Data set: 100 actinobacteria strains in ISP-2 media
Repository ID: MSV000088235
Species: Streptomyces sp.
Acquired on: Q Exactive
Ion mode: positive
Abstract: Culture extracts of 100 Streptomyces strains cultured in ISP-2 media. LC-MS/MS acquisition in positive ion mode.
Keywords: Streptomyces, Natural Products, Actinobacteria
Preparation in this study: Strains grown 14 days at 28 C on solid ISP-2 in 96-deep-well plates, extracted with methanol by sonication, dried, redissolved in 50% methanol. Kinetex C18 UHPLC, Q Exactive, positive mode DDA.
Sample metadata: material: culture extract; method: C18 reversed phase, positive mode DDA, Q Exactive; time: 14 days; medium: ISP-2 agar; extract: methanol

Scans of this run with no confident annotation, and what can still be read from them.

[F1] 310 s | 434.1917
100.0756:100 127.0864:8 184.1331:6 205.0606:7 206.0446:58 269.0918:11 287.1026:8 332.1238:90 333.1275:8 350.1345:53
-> Tentative formulas, best first: C21H28N3O7+, score 0.51. The first would be C21H27N3O7 as [M+H]+. If C21H28N3O7+: peaks explained: 350.1345 C16H20N3O6+, 332.1238 C16H18N3O5+, 287.1026 C15H15N2O4+, 269.0918 C15H13N2O3+, 206.0446 C10H8NO4+, 205.0606 C10H9N2O3+, 184.1331 C10H18NO2+, 127.0864 C6H11N2O+, 100.0756 C5H10NO+.

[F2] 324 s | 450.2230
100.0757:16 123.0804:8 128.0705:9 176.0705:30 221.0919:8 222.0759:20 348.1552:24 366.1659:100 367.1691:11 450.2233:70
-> Tentative formulas, best first: C22H32N3O7+, score 0.74. The first would be C22H31N3O7 as [M+H]+. If C22H32N3O7+: peaks explained: 366.1659 C17H24N3O6+, 348.1552 C17H22N3O5+, 222.0759 C11H12NO4+, 221.0919 C11H13N2O3+, 176.0705 C10H10NO2+, 128.0705 C6H10NO2+, 123.0804 C8H11O+, 100.0757 C5H10NO+.

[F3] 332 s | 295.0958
105.0698:4[C8H9+] 123.0415:3 123.0803:6 175.0389:20[C10H7O3+] 203.0337:26[C11H7O4+ (C7H8 lost)] 237.1096:5 267.1013:34[C17H15O3+ (CO lost)] 268.1048:3 277.1793:2 295.0964:100[C18H15O4+ precursor]
-> Ion C18H15O4+, likely [M+H]+ of C18H14O4; structure open. (p = 0.78)

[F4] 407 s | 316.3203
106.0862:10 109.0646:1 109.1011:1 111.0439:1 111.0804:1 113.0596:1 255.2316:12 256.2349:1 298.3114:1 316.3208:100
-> Tentative formulas, best first: C19H42NO2+, score 0.69. The first would be C19H41NO2 as [M+H]+. If C19H42NO2+: fragments: 298.3114 C19H40NO+, 111.0804 C7H11O+, 109.1011 C8H13+, 106.0862 C4H12NO2+.

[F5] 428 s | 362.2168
101.0596:37[C5H9O2+] 102.0913:48 111.0804:49[C7H11O+] 113.0596:75[C6H9O2+] 115.0752:38[C6H11O2+] 123.0804:56[C8H11O+] 123.1166:52[C9H15+] 283.2631:74 312.2531:100 340.3210:75
-> Ion formula probably C17H32NO7+. This spectrum alone may not be enough to confirm it. (p = 0.59)

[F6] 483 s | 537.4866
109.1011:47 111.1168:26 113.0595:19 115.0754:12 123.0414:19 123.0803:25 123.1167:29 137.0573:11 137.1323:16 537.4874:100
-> Tentative formulas, best first: C34H65O4+, score 0.48. Low-mass fragments fit 137.1323 C10H17+, 123.1167 C9H15+, 115.0754 C6H11O2+, 111.1168 C8H15+, 109.1011 C8H13+.

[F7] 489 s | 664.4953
109.1011:7[C8H13+] 111.1167:4[C8H15+] 123.1167:5[C9H15+] 137.1325:4 495.2656:14 496.2694:8 523.4716:100[C33H63O4+] 524.4750:21 551.3282:8 552.3314:6
-> The ion is C35H71NO8P+. Likely class: Glycerophospholipids. A better scan would help confirm this. (p = 0.96)

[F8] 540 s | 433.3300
111.0802:8[C7H11O+] 113.0594:8[C6H9O2+] 123.0802:9[C8H11O+] 149.0233:100[C8H5O3+] 150.0266:6 157.0856:8[C8H13O3+] 166.1025:5 167.0337:6[C8H7O4+] 169.0856:7[C9H13O3+] 199.8509:5
-> Ion formula probably C27H45O4+. (p = 0.87)

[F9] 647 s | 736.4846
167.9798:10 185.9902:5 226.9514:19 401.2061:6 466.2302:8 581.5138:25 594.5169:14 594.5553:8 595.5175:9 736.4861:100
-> Unknown.

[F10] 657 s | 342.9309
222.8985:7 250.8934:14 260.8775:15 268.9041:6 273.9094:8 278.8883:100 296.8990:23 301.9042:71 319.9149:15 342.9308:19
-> Likely inorganic or metal-containing ion. (p = 0.80)
